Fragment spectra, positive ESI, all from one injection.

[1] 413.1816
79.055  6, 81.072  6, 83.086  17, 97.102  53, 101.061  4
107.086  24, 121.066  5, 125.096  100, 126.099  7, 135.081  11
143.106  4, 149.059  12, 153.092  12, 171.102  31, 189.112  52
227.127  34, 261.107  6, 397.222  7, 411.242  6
C20H29O9+; most likely C20H28O9 as [M+H]+. No structure assigned. This scan alone may not settle the call. (p = 0.75). Retention 4.8 min.
Fragment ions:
- 79.055 = C6H7+
- 81.072 = C6H9+
- 83.086 = C6H11+
- 97.102 = C7H13+
- 101.061 = C5H9O2+
- 107.086 = C8H11+
- 121.066 = C8H9O+
- 125.096 = C8H13O+
- 135.081 = C9H11O+
- 143.106 = C8H15O2+
- 149.059 = C9H9O2+
- 153.092 = C9H13O2+
- 171.102 = C9H15O3+
- 189.112 = C9H17O4+
- 227.127 = C12H19O4+

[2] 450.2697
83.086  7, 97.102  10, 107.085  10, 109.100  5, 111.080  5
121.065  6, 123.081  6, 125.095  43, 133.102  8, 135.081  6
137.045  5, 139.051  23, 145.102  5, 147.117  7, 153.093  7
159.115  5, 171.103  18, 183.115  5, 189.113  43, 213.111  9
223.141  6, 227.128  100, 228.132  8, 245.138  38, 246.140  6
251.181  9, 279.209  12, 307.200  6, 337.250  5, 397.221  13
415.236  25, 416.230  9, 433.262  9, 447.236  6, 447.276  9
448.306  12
Ion formula probably C21H40NO9+. Retention 4.9 min.
Fragment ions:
- 83.086 = C6H11+
- 97.102 = C7H13+
- 107.085 = C8H11+
- 109.100 = C8H13+
- 111.080 = C7H11O+
- 121.065 = C8H9O+
- 123.081 = C8H11O+
- 125.095 = C8H13O+
- 133.102 = C10H13+
- 135.081 = C9H11O+
- 137.045 = C4H9O5+
- 145.102 = C11H13+
- 147.117 = C11H15+
- 153.093 = C9H13O2+
- 171.103 = C9H15O3+
- 189.113 = C9H17O4+
- 213.111 = C11H17O4+
- 227.128 = C12H19O4+
- 245.138 = C12H21O5+
- 397.221 = C21H33O7+ (2 H2O + NH3 lost)
- 415.236 = C21H35O8+ (H2O + NH3 lost)
- 416.230 = C20H34NO8+ (CH6O lost)

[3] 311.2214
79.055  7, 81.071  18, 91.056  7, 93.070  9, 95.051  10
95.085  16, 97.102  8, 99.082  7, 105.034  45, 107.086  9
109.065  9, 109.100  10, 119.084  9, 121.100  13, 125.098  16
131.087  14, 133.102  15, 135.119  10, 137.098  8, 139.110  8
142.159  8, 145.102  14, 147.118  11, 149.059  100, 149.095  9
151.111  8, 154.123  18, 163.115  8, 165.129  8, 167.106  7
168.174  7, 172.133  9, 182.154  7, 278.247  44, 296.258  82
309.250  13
Ion formula probably C18H31O4+. (p = 0.60). Retention 4.9 min.
Fragment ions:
- 79.055 = C6H7+
- 81.071 = C6H9+
- 91.056 = C7H7+
- 93.070 = C7H9+
- 95.051 = C6H7O+
- 95.085 = C7H11+
- 97.102 = C7H13+
- 99.082 = C6H11O+
- 105.034 = C7H5O+
- 107.086 = C8H11+
- 109.065 = C7H9O+
- 109.100 = C8H13+
- 121.100 = C9H13+
- 125.098 = C8H13O+
- 131.087 = C10H11+
- 133.102 = C10H13+
- 135.119 = C10H15+
- 137.098 = C9H13O+
- 139.110 = C9H15O+
- 145.102 = C11H13+
- 147.118 = C11H15+
- 149.059 = C9H9O2+
- 149.095 = C10H13O+
- 151.111 = C10H15O+
- 165.129 = C11H17O+
- 167.106 = C10H15O2+

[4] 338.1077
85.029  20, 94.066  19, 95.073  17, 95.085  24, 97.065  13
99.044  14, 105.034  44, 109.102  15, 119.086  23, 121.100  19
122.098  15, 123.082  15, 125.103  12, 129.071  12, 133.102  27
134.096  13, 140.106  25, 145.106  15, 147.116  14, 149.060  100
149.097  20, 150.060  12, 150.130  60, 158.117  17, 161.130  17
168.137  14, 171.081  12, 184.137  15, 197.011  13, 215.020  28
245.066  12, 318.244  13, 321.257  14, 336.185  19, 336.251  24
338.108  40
Ion formula probably C18H18NaO5+. What was isolated is the M+1 isotope of that ion. Retention 5.0 min.

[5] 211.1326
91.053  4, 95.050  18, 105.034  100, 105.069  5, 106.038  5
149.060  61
C12H19O3+; most likely C12H18O3 as [M+H]+. No structure assigned. This scan alone may not settle the call. (p = 0.75). Retention 5.0 min.
Fragment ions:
- 91.053 = C7H7+
- 95.050 = C6H7O+
- 105.034 = C7H5O+
- 105.069 = C8H9+
- 149.060 = C9H9O2+ (C3H10O lost)

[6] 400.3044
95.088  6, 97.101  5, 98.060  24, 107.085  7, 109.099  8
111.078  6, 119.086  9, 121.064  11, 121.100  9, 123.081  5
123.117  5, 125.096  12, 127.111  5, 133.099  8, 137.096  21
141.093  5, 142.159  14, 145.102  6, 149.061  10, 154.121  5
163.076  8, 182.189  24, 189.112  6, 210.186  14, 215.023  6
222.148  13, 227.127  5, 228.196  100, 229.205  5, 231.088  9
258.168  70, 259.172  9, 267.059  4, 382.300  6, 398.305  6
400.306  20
Ion formula probably C22H42NO5+. (p = 0.70). Retention 5.0 min.
Fragment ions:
- 95.088 = C7H11+
- 97.101 = C7H13+
- 98.060 = C5H8NO+
- 107.085 = C8H11+
- 119.086 = C9H11+
- 121.064 = C8H9O+
- 121.100 = C9H13+
- 123.081 = C8H11O+
- 123.117 = C9H15+
- 125.096 = C8H13O+
- 127.111 = C8H15O+
- 137.096 = C9H13O+
- 141.093 = C8H13O2+
- 142.159 = C9H20N+
- 145.102 = C11H13+
- 149.061 = C9H9O2+
- 163.076 = C10H11O2+
- 189.112 = C9H17O4+
- 210.186 = C13H24NO+
- 227.127 = C12H19O4+
- 228.196 = C13H26NO2+
- 382.300 = C22H40NO4+ (H2O lost)
- 400.306 = C22H42NO5+ precursor

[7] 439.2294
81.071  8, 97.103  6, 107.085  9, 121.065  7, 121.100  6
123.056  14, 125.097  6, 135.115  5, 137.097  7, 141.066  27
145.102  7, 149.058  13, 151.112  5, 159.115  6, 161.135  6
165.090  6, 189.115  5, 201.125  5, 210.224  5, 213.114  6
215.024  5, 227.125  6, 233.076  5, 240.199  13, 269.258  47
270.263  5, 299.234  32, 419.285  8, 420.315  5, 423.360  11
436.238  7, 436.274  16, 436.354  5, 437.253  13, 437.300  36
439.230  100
Small ions: 97.103 C7H13+, 81.071 C6H9+. Formula: undetermined. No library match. Retention 5.0 min.

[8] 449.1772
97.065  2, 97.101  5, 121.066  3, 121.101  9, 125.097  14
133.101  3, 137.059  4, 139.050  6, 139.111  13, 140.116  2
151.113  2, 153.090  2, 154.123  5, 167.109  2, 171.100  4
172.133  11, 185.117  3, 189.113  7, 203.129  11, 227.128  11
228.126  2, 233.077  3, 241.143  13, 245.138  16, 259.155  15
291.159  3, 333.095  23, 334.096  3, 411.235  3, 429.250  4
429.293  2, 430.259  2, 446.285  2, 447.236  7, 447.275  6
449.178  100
Ion formula probably C21H30NaO9+. This scan alone may not settle the call. (p = 0.85). Retention 5.1 min.
Fragment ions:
- 97.065 = C6H9O+
- 97.101 = C7H13+
- 121.066 = C8H9O+
- 125.097 = C8H13O+
- 151.113 = C10H15O+
- 153.090 = C7H14NaO2+
- 167.109 = C10H15O2+
- 189.113 = C9H17O4+
- 203.129 = C10H19O4+
- 233.077 = C11H14NaO4+
- 333.095 = C15H18NaO7+
- 449.178 = C21H30NaO9+ precursor

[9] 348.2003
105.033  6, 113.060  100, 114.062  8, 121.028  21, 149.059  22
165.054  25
[M+NH4]+ of C16H26O7, probably Tetraethylene glycol dimethacrylate, C=C(C)C(=O)OCCOCCOCCOCCOC(=O)C(=C)C. (p = 0.75). Retention 5.2 min.
Structure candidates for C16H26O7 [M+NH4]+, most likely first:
- Tetraethylene glycol dimethacrylate, C=C(C)C(=O)OCCOCCOCCOCCOC(=O)C(=C)C 75%
- none of these 25%
Fragment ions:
- 105.033 = C7H5O+
- 113.060 = C6H9O2+ (piece *CCOC(=O)C(=C)C)
- 121.028 = C7H5O2+
- 149.059 = C9H9O2+
- 165.054 = C9H9O3+

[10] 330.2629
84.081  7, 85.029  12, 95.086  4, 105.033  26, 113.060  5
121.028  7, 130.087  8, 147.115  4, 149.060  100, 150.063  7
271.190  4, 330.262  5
Composition C18H36NO4+; not identified further. This scan alone may not settle the call. (p = 0.94). Retention 5.2 min.
Fragment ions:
- 84.081 = C5H10N+
- 85.029 = C4H5O2+
- 95.086 = C7H11+
- 105.033 = C7H5O+
- 113.060 = C6H9O2+
- 121.028 = C7H5O2+
- 130.087 = C6H12NO2+
- 149.060 = C9H9O2+
- 271.190 = C15H27O4+ (C3H9N lost)
- 330.262 = C18H36NO4+ precursor

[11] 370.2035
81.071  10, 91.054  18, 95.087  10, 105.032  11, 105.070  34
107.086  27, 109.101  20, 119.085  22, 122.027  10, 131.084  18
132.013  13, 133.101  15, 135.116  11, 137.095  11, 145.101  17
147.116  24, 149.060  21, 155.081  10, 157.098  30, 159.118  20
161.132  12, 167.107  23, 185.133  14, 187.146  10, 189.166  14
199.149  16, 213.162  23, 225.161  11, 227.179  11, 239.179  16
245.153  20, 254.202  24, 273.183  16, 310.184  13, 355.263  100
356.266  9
C19H32NO4S+; most likely C19H31NO4S as [M+H]+. No structure assigned. This scan alone may not settle the call. (p = 0.87). Retention 5.2 min.
Fragment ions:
- 81.071 = C6H9+
- 91.054 = C7H7+
- 95.087 = C7H11+
- 105.070 = C8H9+
- 107.086 = C8H11+
- 109.101 = C8H13+
- 119.085 = C9H11+
- 122.027 = C3H8NO2S+
- 132.013 = C4H6NO2S+
- 133.101 = C10H13+
- 135.116 = C10H15+
- 137.095 = C9H13O+
- 145.101 = C11H13+
- 147.116 = C11H15+
- 149.060 = C9H9O2+
- 159.118 = C12H15+
- 161.132 = C12H17+
- 167.107 = C10H15O2+
- 185.133 = C14H17+
- 199.149 = C15H19+
- 227.179 = C17H23+
- 239.179 = C18H23+
- 245.153 = C16H21O2+
- 310.184 = C17H28NO2S+ (C2H4O2 lost)

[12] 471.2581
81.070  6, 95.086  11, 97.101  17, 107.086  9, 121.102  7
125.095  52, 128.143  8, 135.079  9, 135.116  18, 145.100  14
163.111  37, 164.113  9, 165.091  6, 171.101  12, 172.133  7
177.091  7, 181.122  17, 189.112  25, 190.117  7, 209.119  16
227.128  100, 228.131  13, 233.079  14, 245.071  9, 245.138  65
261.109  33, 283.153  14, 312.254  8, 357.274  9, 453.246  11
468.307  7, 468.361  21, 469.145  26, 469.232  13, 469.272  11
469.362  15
C24H39O9+; most likely C24H38O9 as [M+H]+. No structure assigned. (p = 0.73). Retention 5.2 min.
Fragment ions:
- 81.070 = C6H9+
- 95.086 = C7H11+
- 97.101 = C7H13+
- 107.086 = C8H11+
- 121.102 = C9H13+
- 125.095 = C8H13O+
- 135.079 = C9H11O+
- 135.116 = C10H15+
- 145.100 = C11H13+
- 163.111 = C11H15O+
- 165.091 = C10H13O2+
- 171.101 = C9H15O3+
- 177.091 = C11H13O2+
- 181.122 = C11H17O2+
- 189.112 = C9H17O4+
- 209.119 = C12H17O3+
- 227.128 = C12H19O4+
- 245.138 = C12H21O5+
- 283.153 = C15H23O5+
- 453.246 = C24H37O8+ (H2O lost)

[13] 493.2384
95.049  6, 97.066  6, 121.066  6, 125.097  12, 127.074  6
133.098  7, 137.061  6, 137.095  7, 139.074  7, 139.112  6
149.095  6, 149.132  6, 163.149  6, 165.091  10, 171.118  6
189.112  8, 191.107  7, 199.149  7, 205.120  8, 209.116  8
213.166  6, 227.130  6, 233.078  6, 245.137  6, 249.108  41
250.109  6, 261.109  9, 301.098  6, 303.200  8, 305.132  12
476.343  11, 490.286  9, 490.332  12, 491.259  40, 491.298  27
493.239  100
C24H38NaO9+; most likely C24H38O9 as [M+Na]+. No structure assigned. This scan alone may not settle the call. (p = 0.74). Retention 5.2 min.
Fragment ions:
- 97.066 = C6H9O+
- 121.066 = C8H9O+
- 125.097 = C8H13O+
- 127.074 = C5H12NaO2+
- 137.061 = C8H9O2+
- 163.149 = C12H19+
- 171.118 = C13H15+
- 189.112 = C9H17O4+
- 199.149 = C15H19+
- 205.120 = C11H18NaO2+
- 213.166 = C16H21+
- 227.130 = C12H19O4+
- 233.078 = C11H14NaO4+
- 249.108 = C12H18NaO4+
- 261.109 = C13H18NaO4+
- 303.200 = C19H27O3+
- 493.239 = C24H38NaO9+ precursor

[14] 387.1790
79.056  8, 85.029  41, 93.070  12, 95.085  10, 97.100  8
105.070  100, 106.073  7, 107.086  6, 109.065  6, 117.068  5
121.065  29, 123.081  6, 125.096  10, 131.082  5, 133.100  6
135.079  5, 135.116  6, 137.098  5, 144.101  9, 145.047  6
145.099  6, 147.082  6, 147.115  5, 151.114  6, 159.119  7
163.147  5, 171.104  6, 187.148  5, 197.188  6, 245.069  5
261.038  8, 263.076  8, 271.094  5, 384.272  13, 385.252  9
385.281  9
Ion formula probably C22H27O6+. This scan alone may not settle the call. (p = 0.67). Retention 5.3 min.
Structure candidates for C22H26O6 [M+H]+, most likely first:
- Cc1ccc(C2OC3COC(c4ccc(C)cc4)OC3C(C(O)CO)O2)cc1 27%
- Cc1cccc(C2OC3COC(c4cccc(C)c4)OC3C(C(O)CO)O2)c1 5%
- Cc1ccc(C2OC3COC(c4ccccc4C)OC3C(C(O)CO)O2)cc1 4%
- none of these 64%
Fragment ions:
- 79.056 = C6H7+
- 85.029 = C4H5O2+
- 93.070 = C7H9+
- 95.085 = C7H11+
- 97.100 = C7H13+
- 105.070 = C8H9+
- 107.086 = C8H11+
- 109.065 = C7H9O+
- 121.065 = C8H9O+
- 123.081 = C8H11O+
- 125.096 = C8H13O+
- 135.116 = C10H15+
- 137.098 = C9H13O+
- 147.082 = C10H11O+
- 151.114 = C10H15O+
- 159.119 = C12H15+
- 163.147 = C12H19+
- 171.104 = C9H15O3+
- 187.148 = C14H19+
- 261.038 = C13H9O6+

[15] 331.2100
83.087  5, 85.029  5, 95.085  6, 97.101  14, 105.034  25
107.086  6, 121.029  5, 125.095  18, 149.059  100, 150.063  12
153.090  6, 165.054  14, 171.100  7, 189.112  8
Small ions: 97.101 C7H13+, 83.087 C6H11+. Formula: undetermined. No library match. Retention 5.3 min.

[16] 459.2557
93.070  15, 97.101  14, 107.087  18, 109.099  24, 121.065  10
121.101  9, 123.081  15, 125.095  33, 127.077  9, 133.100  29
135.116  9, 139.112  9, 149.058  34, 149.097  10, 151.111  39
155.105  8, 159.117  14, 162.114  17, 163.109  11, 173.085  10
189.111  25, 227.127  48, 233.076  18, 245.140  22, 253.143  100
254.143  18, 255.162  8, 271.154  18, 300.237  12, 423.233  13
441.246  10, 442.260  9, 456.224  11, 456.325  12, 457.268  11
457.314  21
Ion formula probably C23H39O9+. This scan alone may not settle the call. (p = 0.86). Retention 5.3 min.
Fragment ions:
- 93.070 = C7H9+
- 97.101 = C7H13+
- 107.087 = C8H11+
- 121.065 = C8H9O+
- 121.101 = C9H13+
- 123.081 = C8H11O+
- 125.095 = C8H13O+
- 127.077 = C7H11O2+
- 133.100 = C10H13+
- 135.116 = C10H15+
- 139.112 = C9H15O+
- 149.097 = C10H13O+
- 151.111 = C10H15O+
- 159.117 = C12H15+
- 189.111 = C9H17O4+
- 227.127 = C12H19O4+
- 245.140 = C12H21O5+
- 253.143 = C14H21O4+
- 255.162 = C14H23O4+
- 271.154 = C14H23O5+
- 441.246 = C23H37O8+ (H2O lost)

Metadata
Organism: Homo sapiens
MS platform: maXis
Preparation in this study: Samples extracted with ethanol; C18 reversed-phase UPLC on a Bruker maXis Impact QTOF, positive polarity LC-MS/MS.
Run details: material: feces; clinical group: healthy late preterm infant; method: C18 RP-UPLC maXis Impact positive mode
